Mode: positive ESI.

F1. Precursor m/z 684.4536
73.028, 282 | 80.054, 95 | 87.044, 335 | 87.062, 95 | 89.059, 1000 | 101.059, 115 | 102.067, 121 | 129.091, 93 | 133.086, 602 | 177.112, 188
Fragments with one fitting formula: 129.091 C7H13O2+, 101.059 C5H9O2+, 89.059 C4H9O2+, 87.044 C4H7O2+, 73.028 C3H5O2+. Commonly read as 89.059 (polyethylene glycol unit), though other structures fit. No formula scored well. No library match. RT 1826 s.

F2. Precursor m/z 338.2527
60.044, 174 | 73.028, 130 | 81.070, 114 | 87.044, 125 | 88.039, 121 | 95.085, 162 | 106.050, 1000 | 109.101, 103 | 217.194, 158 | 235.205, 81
Composition C16H36NO6+; not identified further. This scan alone may not settle the call. RT 1828 s.
Peak assignments: 109.101 C8H13+; 95.085 C7H11+; 87.044 C4H7O2+; 81.070 C6H9+; 73.028 C3H5O2+

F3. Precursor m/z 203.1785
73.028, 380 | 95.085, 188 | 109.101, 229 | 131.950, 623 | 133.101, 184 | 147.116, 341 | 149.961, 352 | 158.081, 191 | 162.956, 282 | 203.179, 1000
Composition C15H23+; not identified further. RT 1828 s.

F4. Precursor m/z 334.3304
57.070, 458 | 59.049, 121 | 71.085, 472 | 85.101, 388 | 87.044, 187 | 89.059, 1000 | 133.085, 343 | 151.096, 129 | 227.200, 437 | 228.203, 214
Likely formula C19H40O3 ([M+NH4]+, ion C19H44NO3+). RT 1824 s.
Candidates for C19H40O3 [M+NH4]+, with the chance of each: 2-(2-pentadecoxyethoxy)ethanol, CCCCCCCCCCCCCCCOCCOCCO 46%; not listed 54%
Peak assignments: 87.044 C4H7O2+; 85.101 C6H13+; 71.085 C5H11+; 59.049 C3H7O+; 57.070 C4H9+

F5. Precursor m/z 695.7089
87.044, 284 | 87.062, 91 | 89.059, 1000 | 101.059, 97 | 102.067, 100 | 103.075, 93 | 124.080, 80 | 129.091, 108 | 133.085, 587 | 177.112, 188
Fragments with one fitting formula: 129.091 C7H13O2+, 103.075 C5H11O2+, 101.059 C5H9O2+, 89.059 C4H9O2+, 87.044 C4H7O2+. Commonly read as 89.059 (polyethylene glycol unit), though other structures fit. No formula scored well. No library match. RT 1825 s.

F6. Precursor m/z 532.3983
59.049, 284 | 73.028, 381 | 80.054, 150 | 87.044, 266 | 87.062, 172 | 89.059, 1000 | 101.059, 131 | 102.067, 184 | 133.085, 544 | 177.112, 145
Fragments with one fitting formula: 101.059 C5H9O2+, 89.059 C4H9O2+, 87.044 C4H7O2+, 73.028 C3H5O2+, 59.049 C3H7O+. Commonly read as 89.059 (polyethylene glycol unit), though other structures fit. No formula scored well. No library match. RT 1830 s.

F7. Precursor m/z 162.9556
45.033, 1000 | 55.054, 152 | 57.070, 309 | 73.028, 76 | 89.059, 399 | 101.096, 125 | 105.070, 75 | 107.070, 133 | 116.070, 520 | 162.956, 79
No formula scored well. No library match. RT 1828 s.

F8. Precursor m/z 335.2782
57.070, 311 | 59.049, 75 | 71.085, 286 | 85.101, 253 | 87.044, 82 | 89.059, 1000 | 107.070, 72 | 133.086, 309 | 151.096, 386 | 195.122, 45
Tentatively 2-[2-[2-(2-decoxyethoxy)ethoxy]ethoxy]ethanol, CCCCCCCCCCOCCOCCOCCOCCO or a related isomer (C18H38O5, [M+H]+). Likely class: Organooxygen compounds. RT 1832 s.
Candidates for C18H38O5 [M+H]+, with the chance of each: 2-[2-[2-(2-decoxyethoxy)ethoxy]ethoxy]ethanol, CCCCCCCCCCOCCOCCOCCOCCO 68%; not listed 32%
Peak assignments: 195.122 C8H19O5+; 151.096 C6H15O4+; 107.070 C4H11O3+; 87.044 C4H7O2+; 85.101 C6H13+; 71.085 C5H11+; 59.049 C3H7O+; 57.070 C4H9+

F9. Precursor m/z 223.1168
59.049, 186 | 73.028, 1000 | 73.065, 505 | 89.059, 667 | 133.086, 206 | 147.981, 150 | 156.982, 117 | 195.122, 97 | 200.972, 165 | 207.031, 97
Tentatively 2-[2-[2-(2-hydroxyethoxy)ethoxy]ethoxy]ethyl formate, O=COCCOCCOCCOCCO (C9H18O6, [M+H]+). RT 1828 s.
Candidates for C9H18O6 [M+H]+, with the chance of each: 2-[2-[2-(2-hydroxyethoxy)ethoxy]ethoxy]ethyl formate, O=COCCOCCOCCOCCO 50%; not listed 50%
Peak assignments: 195.122 C8H19O5+ loss of CO; 89.059 C4H9O2+; 73.065 C4H9O+; 73.028 C3H5O2+; 59.049 C3H7O+

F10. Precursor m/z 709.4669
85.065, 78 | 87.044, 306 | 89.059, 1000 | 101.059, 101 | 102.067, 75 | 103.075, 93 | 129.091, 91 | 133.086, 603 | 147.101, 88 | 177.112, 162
Fragments with one fitting formula: 147.101 C7H15O3+, 129.091 C7H13O2+, 103.075 C5H11O2+, 101.059 C5H9O2+, 89.059 C4H9O2+, 87.044 C4H7O2+, 85.065 C5H9O+. Commonly read as 89.059 (polyethylene glycol unit), though other structures fit. No formula scored well. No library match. RT 1824 s.

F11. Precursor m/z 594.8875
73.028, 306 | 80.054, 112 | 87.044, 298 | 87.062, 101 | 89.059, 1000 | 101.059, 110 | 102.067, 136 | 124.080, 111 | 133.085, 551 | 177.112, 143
Fragments with one fitting formula: 101.059 C5H9O2+, 89.059 C4H9O2+, 87.044 C4H7O2+, 73.028 C3H5O2+. Commonly read as 89.059 (polyethylene glycol unit), though other structures fit. No formula scored well. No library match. RT 1831 s.

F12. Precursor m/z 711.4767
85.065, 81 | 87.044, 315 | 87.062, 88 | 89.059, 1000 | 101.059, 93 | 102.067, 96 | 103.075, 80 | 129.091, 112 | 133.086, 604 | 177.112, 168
Fragments with one fitting formula: 129.091 C7H13O2+, 103.075 C5H11O2+, 101.059 C5H9O2+, 89.059 C4H9O2+, 87.044 C4H7O2+, 85.065 C5H9O+. Commonly read as 89.059 (polyethylene glycol unit), though other structures fit. Formula candidates: C38H67N2O10+ 0.41. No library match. RT 1827 s.

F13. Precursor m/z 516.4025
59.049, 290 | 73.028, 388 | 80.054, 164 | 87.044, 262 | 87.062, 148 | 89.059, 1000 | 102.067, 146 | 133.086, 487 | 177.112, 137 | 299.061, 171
Best ion formula, uncertain: C32H54NO4+. RT 1832 s.
Peak assignments: 87.044 C4H7O2+; 73.028 C3H5O2+; 59.049 C3H7O+

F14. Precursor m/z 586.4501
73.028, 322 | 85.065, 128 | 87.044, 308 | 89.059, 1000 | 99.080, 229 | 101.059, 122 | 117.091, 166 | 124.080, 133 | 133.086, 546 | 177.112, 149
Best ion formula, uncertain: C29H64NO10+. RT 1826 s.
Peak assignments: 177.112 C8H17O4+; 117.091 C6H13O2+; 101.059 C5H9O2+; 99.080 C6H11O+; 89.059 C4H9O2+; 87.044 C4H7O2+; 85.065 C5H9O+; 73.028 C3H5O2+

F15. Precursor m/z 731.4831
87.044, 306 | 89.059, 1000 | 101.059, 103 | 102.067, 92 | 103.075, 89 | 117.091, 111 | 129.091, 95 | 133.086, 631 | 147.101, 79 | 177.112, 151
Formula candidates: C39H72O10P+ 0.75. The first would be C39H71O10P as [M+H]+. Under C39H72O10P+: main product ions: 147.101 C7H15O3+, 129.091 C7H13O2+, 117.091 C6H13O2+, 103.075 C5H11O2+, 101.059 C5H9O2+, 87.044 C4H7O2+. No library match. RT 1830 s.

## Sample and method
Source: Archangium primigenium
MS platform: Orbitrap Fusion
Run details: method: Orbitrap Fusion
Dataset: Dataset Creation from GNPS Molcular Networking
Tags: Archangium
Accession: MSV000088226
